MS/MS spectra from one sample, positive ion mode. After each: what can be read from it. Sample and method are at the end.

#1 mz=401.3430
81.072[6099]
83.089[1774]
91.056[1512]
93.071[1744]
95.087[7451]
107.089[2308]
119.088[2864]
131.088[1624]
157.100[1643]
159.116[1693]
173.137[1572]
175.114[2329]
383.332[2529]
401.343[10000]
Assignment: Composition C27H45O2+; not identified further. RT = 4.5 min

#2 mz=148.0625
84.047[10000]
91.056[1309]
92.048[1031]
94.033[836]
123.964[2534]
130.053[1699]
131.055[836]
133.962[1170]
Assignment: Tentative composition C5H10NO4+. Some main peaks are unassigned, so the spectrum may be mixed. RT = 4.8 min

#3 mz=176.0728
77.008[992]
78.035[911] = C5H4N+
84.962[1582]
105.049[778]
119.006[1019]
124.999[992]
130.067[10000] = C9H8N+
135.001[885]
147.066[1046]
148.077[885] = C9H10NO+
149.027[885]
153.013[885]
158.058[2413]
176.075[1287]
Assignment: C10H10NO2+; most likely C10H9NO2 as [M+H]+. No structure assigned. A better scan would help confirm this. (p = 0.76). RT = 1.1 min.
Chance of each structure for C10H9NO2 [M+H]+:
  7-hydroxy-4-methyl-1H-quinolin-2-one, Cc1cc(=O)[nH]c2cc(O)ccc12: 0.07
  Indole-3-acetic acid, O=C(O)Cc1c[nH]c2ccccc12: 0.03
  something else: 0.90

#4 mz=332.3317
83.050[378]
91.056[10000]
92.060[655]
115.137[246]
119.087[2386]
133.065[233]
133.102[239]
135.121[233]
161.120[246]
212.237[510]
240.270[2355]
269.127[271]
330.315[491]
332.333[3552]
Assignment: Composition C23H42N+; not identified further. Some main peaks are unassigned, so the spectrum may be mixed. RT = 3.5 min

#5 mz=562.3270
81.071[1488] = C6H9+
84.044[753] = C4H6NO+
86.099[10000]
98.986[806]
104.109[8125] = C5H14NO+
123.117[788] = C9H15+
125.002[2260]
130.068[840]
184.075[4011]
245.233[788]
300.014[771]
423.316[1559]
503.252[1733] = C23H45KO7P+
562.330[7231] = C26H54KNO7P+ precursor
Assignment: Tentative composition C26H54KNO7P+. Another ion of the same compound would help confirm this. (p = 0.77). RT = 3.7 min

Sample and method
Source: Mus musculus
Mass spectrometer: maXis
Preparation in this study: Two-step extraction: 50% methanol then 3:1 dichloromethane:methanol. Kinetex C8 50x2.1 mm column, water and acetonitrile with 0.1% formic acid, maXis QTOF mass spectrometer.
Material: heart tissue
Health: uninfected control
Dataset: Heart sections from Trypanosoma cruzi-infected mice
